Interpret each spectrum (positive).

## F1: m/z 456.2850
  421.685 <749>
  413.241 <575> C19H33N4O6+ (C2H5N lost)
  360.197 <1567>
  358.220 <1011>
  357.213 <6514> C16H29N4O5+ (C5H9NO lost)
  341.187 <1620> C20H25N2O3+
  340.185 <2386> C16H26N3O5+
  326.196 <906>
  308.168 <767>
  271.180 <592>
  263.148 <941>
  260.161 <4268> C11H22N3O4+
  259.146 <749>
  244.130 <1498> C10H18N3O4+
  243.141 <3728>
  242.151 <5122> C11H20N3O3+
  238.131 <679>
  236.011 <662>
  229.146 <819>
  227.121 <1011>
  226.120 <10000> C10H16N3O3+
  212.260 <767>
  198.128 <2856> C14H16N+
  197.129 <5103> C10H17N2O2+
  187.108 <575> C8H15N2O3+
  181.101 <1028> C14H13+
  170.147 <714>
  169.132 <3223>
  132.107 <592>
  130.079 <679>
  129.064 <906>
  126.055 <975> C6H8NO2+
  115.088 <1550> C5H11N2O+
  84.045 <714> C4H6NO+
  72.085 <1376>
  70.059 <1167>
Assignment: C21H38N5O6+; most likely C21H37N5O6 as [M+H]+. No structure assigned. A better scan would help confirm this. Elutes at 146 s.
Possible structures for C21H37N5O6 [M+H]+ (probability): CC(C)CC(NC(=O)C(CCC(N)=O)NC(=O)C1CCCN1C(=O)C(N)C(C)C)C(=O)O (in silico) 6% | CCC(C)C(NC(=O)C(CCC(N)=O)NC(=O)C1CCCN1C(=O)C(N)C(C)C)C(=O)O (in silico) 4% | not listed 90%

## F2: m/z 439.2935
  429.218 <749>
  410.220 <722>
  389.007 <1230>
  361.091 <722>
  327.216 <1364>
  326.205 <10000> C16H28N3O4+
  324.223 <963>
  313.174 <1096> C15H25N2O5+
  311.102 <695>
  308.198 <775>
  297.220 <856>
  292.099 <775>
  290.185 <802> C16H24N3O2+
  276.136 <963>
  247.132 <989> C15H19O3+
  236.100 <722>
  229.155 <5376> C11H21N2O3+
  213.127 <5854> C15H17O+
  212.148 <829>
  211.143 <7222> C11H19N2O2+
  207.110 <1069> C6H15N4O4+
  201.121 <1256>
  198.137 <909>
  195.108 <1364> C5H15N4O4+
  184.152 <1577>
  183.148 <8823> C10H19N2O+
  183.078 <829>
  171.068 <936> C9H7N4+
  166.102 <909>
  156.081 <722> C11H10N+
  151.112 <1123> C10H15O+
  149.113 <695>
  136.079 <1016>
  129.107 <909>
  126.055 <1471> C6H8NO2+
  116.071 <2781> C5H10NO2+
Assignment: C22H39N4O5+; most likely C22H38N4O5 as [M+H]+. No structure assigned. Class: Polypeptides. A better scan would help confirm this. Elutes at 144 s.
Possible structures for C22H38N4O5 [M+H]+ (probability): CCC(C)C(N)C(=O)N1CCCC1C(=O)NC(CC(C)C)C(=O)N1CCCC1C(=O)O (in silico) 6% | CC(C)CC(N)C(=O)N1CCCC1C(=O)NC(CC(C)C)C(=O)N1CCCC1C(=O)O (in silico) 6% | CCC(C)C(NC(=O)C1CCCN1C(=O)C(N)CC(C)C)C(=O)N1CCCC1C(=O)O (in silico) 4% | not listed 84%

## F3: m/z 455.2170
  326.165 <323>
  322.183 <416> C14H28NO7+
  309.116 <399>
  293.135 <365>
  292.117 <374>
  281.113 <450> C13H17N2O5+
  263.138 <323>
  245.115 <1595>
  216.139 <951> C14H18NO+
  215.142 <10000>
  213.094 <475>
  211.147 <569> C16H19+
  199.109 <314>
  197.125 <374>
  195.075 <1044> C9H11N2O3+
  181.098 <891> C9H13N2O2+
  167.081 <1027> C8H11N2O2+
  129.115 <340>
  84.045 <467> C4H6NO+
  70.065 <781> C4H8N+
Assignment: C20H31N4O8+; most likely C20H30N4O8 as [M+H]+. No structure assigned. A better scan would help confirm this. Elutes at 127 s.
Possible structures for C20H30N4O8 [M+H]+ (probability): CC(C)C(NC(=O)C1CCCN1C(=O)C(CCC(=O)O)NC(=O)C1CCC(=O)N1)C(=O)O (in silico) 13% | not listed 87%

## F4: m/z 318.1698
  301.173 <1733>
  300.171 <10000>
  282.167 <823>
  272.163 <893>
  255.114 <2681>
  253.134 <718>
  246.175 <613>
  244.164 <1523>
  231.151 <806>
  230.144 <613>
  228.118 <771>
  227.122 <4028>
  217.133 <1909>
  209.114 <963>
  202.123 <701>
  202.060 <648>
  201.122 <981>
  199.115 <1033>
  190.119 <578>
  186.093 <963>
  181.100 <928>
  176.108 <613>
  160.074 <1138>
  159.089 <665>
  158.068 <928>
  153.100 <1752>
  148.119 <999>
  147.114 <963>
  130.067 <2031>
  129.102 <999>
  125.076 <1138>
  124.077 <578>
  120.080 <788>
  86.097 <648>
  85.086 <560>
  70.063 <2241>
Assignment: Ion formula probably C18H24NO4+. A better scan would help confirm this. Much of the strong signal is not assigned to this ion. Elutes at 127 s.

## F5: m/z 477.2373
  413.237 <800> C19H33N4O6+ (CH4OS lost)
  378.129 <1338> C14H24N3O7S+ (C6H13N lost)
  349.225 <554>
  270.090 <492> C11H16N3O3S+
  265.152 <630>
  255.136 <785>
  249.092 <2600>
  241.161 <569>
  237.126 <1323>
  236.071 <523>
  230.157 <1801>
  229.154 <10000> C11H21N2O3+
  227.099 <508> C5H15N4O6+
  225.106 <492>
  219.064 <585>
  217.116 <892> C9H17N2O4+
  216.060 <538>
  215.127 <800>
  215.054 <538>
  214.051 <2169>
  213.146 <492>
  209.050 <554>
  201.129 <723>
  188.033 <984>
  183.156 <908>
  175.118 <538> C6H15N4O2+
  168.067 <2446>
  167.082 <630> C8H11N2O2+
  160.080 <523> C7H14NOS+
  157.095 <2939> C7H13N2O2+
  151.063 <2568>
  150.054 <1169> C8H8NO2+
  141.068 <523> C11H9+
  139.092 <477>
  113.076 <862>
  70.065 <877> C4H8N+
Assignment: C20H37N4O7S+; most likely C20H36N4O7S as [M+H]+. No structure assigned. A better scan would help confirm this. Elutes at 125 s.
Possible structures for C20H36N4O7S [M+H]+ (probability): CCC(C)C(NC(=O)C1CCCN1C(=O)C(CCS(C)=O)NC(=O)C(N)C(C)O)C(=O)O (in silico) 7% | CC(C)CC(NC(=O)C1CCCN1C(=O)C(CCS(C)=O)NC(=O)C(N)C(C)O)C(=O)O (in silico) 3% | not listed 90%

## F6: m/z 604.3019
  604.299 <1940> precursor
  491.237 <765>
  490.235 <1648>
  489.234 <5088> C24H33N4O7+
  462.239 <757>
  461.245 <1586>
  442.235 <536>
  441.234 <2429>
  423.225 <647>
  361.182 <891>
  360.191 <4116>
  344.186 <750> C20H26NO4+
  342.178 <1175>
  332.197 <710>
  327.173 <1372>
  326.173 <10000>
  314.189 <1159>
  298.180 <939> C19H24NO2+
  262.125 <678> C18H16NO+
  261.125 <9858>
  245.118 <1593> C15H17O3+
  234.133 <883>
  233.130 <5938>
  230.107 <726>
  229.122 <2106> C15H17O2+
  228.106 <804>
  227.104 <5566>
  201.123 <654> C9H17N2O3+
  198.138 <599>
  197.130 <4841> C10H17N2O2+
  184.070 <473> C7H10N3O3+
  170.137 <694>
  169.135 <5830> C9H17N2O+
  136.077 <4685> C8H10NO+
  116.075 <670>
  70.066 <528> C4H8N+
Assignment: C29H42N5O9+; most likely C29H41N5O9 as [M+H]+. No structure assigned. A better scan would help confirm this. Elutes at 142 s.
Possible structures for C29H41N5O9 [M+H]+ (probability): beta-casochemotide-1, CC(C)C(NC(=O)C1CCCN1C(=O)C(N)Cc1ccc(O)cc1)C(=O)NC(CCC(=O)O)C(=O)N1CCCC1C(=O)O 33% | not listed 67%

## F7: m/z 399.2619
  367.112 <368>
  346.173 <432>
  319.159 <464>
  304.127 <368>
  303.117 <320>
  273.052 <416>
  268.125 <352>
  266.123 <576>
  259.142 <304>
  255.176 <496>
  255.085 <576>
  250.121 <480>
  249.094 <432>
  246.125 <576>
  230.157 <1136>
  229.156 <10000> C11H21N2O3+
  215.139 <368>
  213.125 <336>
  206.089 <544>
  205.124 <336>
  196.115 <544>
  188.042 <352>
  183.147 <1072>
  171.110 <432>
  170.135 <576>
  169.065 <464> C12H9O+
  167.082 <400> C8H11N2O2+
  159.073 <304>
  155.119 <592> C8H15N2O+
  144.128 <416>
  143.118 <928> C7H15N2O+
  142.063 <480>
  124.109 <400>
  87.103 <464>
  86.094 <512>
  70.065 <1648> C4H8N+
Assignment: Ion formula probably C19H35N4O5+. Elutes at 143 s.
Possible structures for C19H34N4O5 [M+H]+ (probability): CCC(C)C(NC(=O)C1CCCN1C(=O)C(NC(=O)C(C)N)C(C)C)C(=O)O 15% | not listed 85%

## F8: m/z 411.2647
  214.125 <969>
  213.124 <10000> C10H17N2O3+
  171.151 <1069>
  116.072 <1190> C5H10NO2+
  72.083 <463>
  70.067 <600> C4H8N+
Assignment: Likely CC(C)C(N)C(=O)NC(C(=O)N1CCCC1C(=O)N1CCCC1C(=O)O)C(C)C or a close isomer (C20H34N4O5, [M+H]+). Class: Polypeptides. Elutes at 123 s.
Possible structures for C20H34N4O5 [M+H]+ (probability): CC(C)C(N)C(=O)NC(C(=O)N1CCCC1C(=O)N1CCCC1C(=O)O)C(C)C 78% | not listed 22%

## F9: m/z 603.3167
  603.315 <634> precursor
  504.245 <399>
  407.191 <823>
  360.193 <432>
  261.123 <679> C14H17N2O3+
  245.136 <782>
  244.131 <10000>
  233.131 <868> C18H17+
  227.104 <971>
  215.143 <387>
  198.133 <374>
  197.129 <1670> C10H17N2O2+
  169.133 <1600> C9H17N2O+
  147.076 <1041> C5H11N2O3+
  136.077 <844> C8H10NO+
Assignment: Likely CC(C)C(N)C(=O)N1CCCC1C(=O)NC(Cc1ccc(O)cc1)C(=O)N1CCCC1C(=O)NC(CCC(N)=O)C(=O)O or a close isomer (C29H42N6O8, [M+H]+). Elutes at 128 s.
Possible structures for C29H42N6O8 [M+H]+ (probability): CC(C)C(N)C(=O)N1CCCC1C(=O)NC(Cc1ccc(O)cc1)C(=O)N1CCCC1C(=O)NC(CCC(N)=O)C(=O)O 76% | not listed 24%

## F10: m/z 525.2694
  493.167 <925>
  490.118 <609>
  481.227 <564> C22H33N4O8+ (CH4N2 lost)
  438.218 <564>
  392.131 <858> C19H22NO8+
  379.698 <1016>
  379.053 <564>
  367.148 <745> C17H23N2O7+
  323.168 <587>
  318.146 <632>
  314.172 <1444>
  280.207 <564> C20H26N+
  257.104 <564>
  244.131 <10000>
  227.112 <1444>
  226.149 <722> C6H20N5O4+
  224.045 <745>
  222.103 <790> C14H12N3+
  217.125 <1129>
  215.130 <880>
  212.102 <609> C9H14N3O3+
  197.124 <609> C5H17N4O4+
  195.108 <587> C5H15N4O4+
  187.116 <542>
  185.125 <812>
  183.145 <564>
  179.087 <542>
  167.123 <655>
  154.128 <790>
  147.073 <1715>
  143.119 <587> C7H15N2O+
  141.076 <564> C5H9N4O+
  118.069 <745>
  86.100 <1310>
  71.061 <722> C3H7N2+
  70.065 <835> C4H8N+
Assignment: C23H37N6O8+; most likely C23H36N6O8 as [M+H]+. No structure assigned. Class: Polypeptides. A better scan would help confirm this. Elutes at 136 s.

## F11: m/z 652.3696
  652.371 <347> precursor
  635.358 <429>
  634.355 <712> C30H48N7O8+ (H2O lost)
  576.095 <365>
  527.741 <365>
  457.015 <356>
  436.252 <584>
  427.244 <356>
  391.233 <603>
  345.139 <356>
  340.209 <685>
  339.205 <1854>
  323.181 <767>
  322.181 <1224>
  321.193 <786>
  315.177 <749>
  314.172 <10000>
  296.159 <575>
  294.186 <676>
  277.167 <338>
  276.168 <721>
  244.135 <657>
  229.159 <539> C16H21O+
  226.118 <858> C10H16N3O3+
  218.118 <411>
  217.115 <1936>
  212.148 <466>
  211.145 <356>
  209.092 <776> C10H13N2O3+
  208.107 <1151> C10H14N3O2+
  198.123 <311>
  195.117 <867> C15H15+
  183.145 <685>
  181.098 <876> C9H13N2O2+
  175.092 <320>
  171.118 <311>
Assignment: C30H50N7O9+; most likely C30H49N7O9 as [M+H]+. No structure assigned. Elutes at 145 s.
Possible structures for C30H49N7O9 [M+H]+ (probability): CC(C)CC(NC(=O)C1CCCN1C(=O)C(N)CCC(N)=O)C(=O)N1CCCC1C(=O)N1CCCC1C(=O)NC(C(=O)O)C(C)O (in silico) 13% | not listed 87%

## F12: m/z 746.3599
  746.352 <6680> precursor
  737.901 <416>
  683.366 <1769>
  682.361 <6719>
  513.014 <381>
  503.197 <913>
  488.284 <1479>
  475.203 <1989>
  420.169 <601>
  412.224 <416>
  411.199 <1156>
  399.665 <370>
  391.237 <1017>
  381.179 <578>
  356.127 <1110>
  341.172 <416>
  328.130 <717>
  309.116 <358>
  292.143 <879>
  279.115 <439>
  265.091 <451>
  263.163 <428>
  259.075 <1433>
  256.165 <451> C12H22N3O3+
  246.133 <451>
  245.162 <2925>
  244.166 <10000> C11H22N3O3+
  231.078 <451>
  227.154 <659> C15H19N2+
  226.156 <2485> C11H20N3O2+
  217.135 <9365>
  216.150 <370>
  178.049 <416>
  167.082 <1318> C8H11N2O2+
  147.113 <462> C6H15N2O2+
  71.072 <370>
Assignment: Ion formula probably C35H52N7O9S+. A better scan would help confirm this. Elutes at 141 s.
Possible structures for C35H51N7O9S [M+H]+ (probability): CS(=O)CCC(NC(=O)C1CCC(=O)N1)C(=O)N1CCCC1C(=O)NC(Cc1ccccc1)C(=O)N1CCCC1C(=O)NC(CCCCN)C(=O)O (in silico) 10% | not listed 90%

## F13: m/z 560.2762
  392.179 <847>
  316.163 <884>
  263.141 <362>
  246.118 <1368>
  245.116 <10000>
  217.130 <476> C8H17N4O3+
  169.098 <3140> C8H13N2O2+
  141.103 <1177> C7H13N2O+
  120.083 <500>
Assignment: Likely CC(N)C(=O)N1CCCC1C(=O)NC(Cc1ccccc1)C(=O)N1CCCC1C(=O)NC(CCC(=O)O)C(=O)O or a close isomer (C27H37N5O8, [M+H]+). Class: Polypeptides. Elutes at 144 s.
Possible structures for C27H37N5O8 [M+H]+ (probability): CC(N)C(=O)N1CCCC1C(=O)NC(Cc1ccccc1)C(=O)N1CCCC1C(=O)NC(CCC(=O)O)C(=O)O 78% | not listed 22%

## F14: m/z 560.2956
  424.208 <400>
  392.203 <320>
  339.174 <329>
  338.177 <373>
  331.215 <338>
  324.143 <311>
  317.101 <311>
  246.123 <400>
  245.117 <4355> C15H17O3+
  244.135 <480> C15H18NO2+
  243.125 <587>
  234.110 <302>
  232.104 <782>
  231.100 <6411>
  226.111 <347>
  218.126 <942>
  217.121 <10000>
  213.096 <444>
  212.105 <587>
  211.145 <507> C11H19N2O2+
  204.103 <1235> C12H14NO2+
  203.104 <6719>
  199.107 <382>
  186.078 <515>
  176.106 <338>
  171.113 <302>
  169.100 <1031> C13H13+
  159.073 <356>
  141.102 <364>
  132.108 <302>
  120.081 <542> C8H10N+
  86.098 <524> C5H12N+
  70.065 <480> C4H8N+
Assignment: C24H42N5O10+; most likely C24H41N5O10 as [M+H]+. No structure assigned. Class: Polypeptides. A better scan would help confirm this. Elutes at 134 s.
Possible structures for C24H41N5O10 [M+H]+ (probability): CCC(C)C(NC(=O)C(CCC(=O)O)NC(=O)C(N)C(C)O)C(=O)N1CCCC1C(=O)NC(C(=O)O)C(C)O (in silico) 11% | CC(C)CC(NC(=O)C(CCC(=O)O)NC(=O)C(N)C(C)O)C(=O)N1CCCC1C(=O)NC(C(=O)O)C(C)O (in silico) 7% | not listed 82%

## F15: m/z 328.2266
  322.176 <340>
  276.168 <481> C15H22N3O2+ (CH8O2 lost)
  257.104 <492>
  230.159 <516>
  229.156 <7349> C11H21N2O3+ (C5H9NO lost)
  216.144 <2111>
  215.140 <10000> C10H19N2O3+
  213.120 <984>
  212.141 <363>
  211.147 <1020>
  209.093 <340>
  208.107 <574>
  191.087 <375>
  186.176 <340>
  185.162 <574>
  184.155 <305>
  183.149 <1793> C10H19N2O+
  174.040 <410>
  173.041 <305>
  169.134 <1090> C9H17N2O+
  165.102 <305>
  156.097 <375>
  138.090 <316>
  134.116 <316>
  130.087 <340>
  129.093 <316>
  116.074 <750>
  86.094 <1630>
  84.078 <375>
  82.027 <316>
  71.061 <387>
  70.067 <2778> C4H8N+
Assignment: Ion formula probably C16H30N3O4+. A better scan would help confirm this. Elutes at 136 s.
Possible structures for C16H29N3O4 [M+H]+ (probability): Ile-Pro-Val, CCC(C)C(N)C(=O)N1CCCC1C(=O)NC(C(=O)O)C(C)C 15% | Leu-Pro-Val, CC(C)CC(N)C(=O)N1CCCC1C(=O)NC(C(=O)O)C(C)C 5% | CCC(C)C(NC(=O)C1CCCN1C(=O)C(N)C(C)C)C(=O)O 4% | not listed 76%

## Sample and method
Organism or sample type: Pseudomonas aeruginosa
Mass spectrometer: microTOF LC
Preparation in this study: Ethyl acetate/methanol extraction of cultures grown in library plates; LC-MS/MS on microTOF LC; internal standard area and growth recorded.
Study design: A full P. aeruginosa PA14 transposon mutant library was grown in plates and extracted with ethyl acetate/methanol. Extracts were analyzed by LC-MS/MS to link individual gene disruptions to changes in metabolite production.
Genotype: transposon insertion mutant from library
Strain: PA14
Extract: ethyl acetate/methanol
Data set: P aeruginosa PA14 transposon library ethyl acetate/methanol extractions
